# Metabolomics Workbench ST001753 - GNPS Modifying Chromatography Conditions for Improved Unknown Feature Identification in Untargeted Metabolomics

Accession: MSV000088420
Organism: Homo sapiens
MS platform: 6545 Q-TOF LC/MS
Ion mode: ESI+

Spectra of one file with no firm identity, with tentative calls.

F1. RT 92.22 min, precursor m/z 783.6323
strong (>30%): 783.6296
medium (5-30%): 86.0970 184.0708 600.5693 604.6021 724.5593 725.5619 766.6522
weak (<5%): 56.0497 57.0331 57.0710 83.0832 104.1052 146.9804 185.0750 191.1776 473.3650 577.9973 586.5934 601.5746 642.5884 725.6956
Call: Mass differences fit C3H9N to 724.5593. Fragments with one fitting formula: 57.0331 C3H5O+, 56.0497 C3H6N+. No confident formula. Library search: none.

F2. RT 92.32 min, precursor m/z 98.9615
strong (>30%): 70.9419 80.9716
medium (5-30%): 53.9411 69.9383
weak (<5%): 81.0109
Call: Reads as inorganic or metal-containing ion. (p = 0.80)

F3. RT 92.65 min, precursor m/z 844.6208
strong (>30%): 844.6168 [precursor]
medium (5-30%): 146.9818 [C2H5NaO4P+] 661.5519 785.5432 [C45H79NaO7P+ loss of C3H9N]
weak (<5%): 57.0700 69.0716 71.0721 71.0800 81.0725 86.0964 [C5H12N+] 97.1014 100.1091 184.0710 211.1504 307.2973 [C19H40NaO+] 355.2811 384.4705 412.3471 490.3461 639.5707 [C43H75O3+] 786.5485 812.5961
Call: Ion C48H88NNaO7P+, likely [M+Na]+ of C48H88NO7P; structure open. (p = 0.79)

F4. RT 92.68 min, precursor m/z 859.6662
strong (>30%): 859.6622 [precursor]
medium (5-30%): 86.0961 [C5H12N+] 676.5936 800.5903 [C46H84NNaO6P+ loss of C3H9N] 801.5255
weak (<5%): 146.9741 184.0741 363.2756 401.2819 559.3957 587.7441 619.3630 655.6192 676.5328 677.5280 677.6035 792.5856 795.6153 801.5928 803.8571 837.6206 844.6052
Call: Tentatively the lipid SM 44:4;O2 (C49H93N2O6P, [M+Na]+). (p = 0.70)

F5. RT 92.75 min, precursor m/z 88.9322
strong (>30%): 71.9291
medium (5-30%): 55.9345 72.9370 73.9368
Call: Reads as inorganic or metal-containing ion. (p = 0.80)

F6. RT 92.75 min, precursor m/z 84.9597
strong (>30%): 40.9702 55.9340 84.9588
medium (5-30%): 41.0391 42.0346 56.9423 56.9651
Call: Reads as inorganic or metal-containing ion. (p = 0.80)

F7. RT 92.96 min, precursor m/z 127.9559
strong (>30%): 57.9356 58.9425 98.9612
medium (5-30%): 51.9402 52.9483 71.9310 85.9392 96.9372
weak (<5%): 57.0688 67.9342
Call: Reads as inorganic or metal-containing ion. (p = 0.80)

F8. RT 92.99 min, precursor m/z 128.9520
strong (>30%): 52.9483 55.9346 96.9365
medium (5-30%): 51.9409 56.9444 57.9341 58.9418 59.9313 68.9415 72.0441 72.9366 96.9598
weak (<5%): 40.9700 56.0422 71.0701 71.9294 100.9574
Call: Reads as inorganic or metal-containing ion. (p = 0.80)
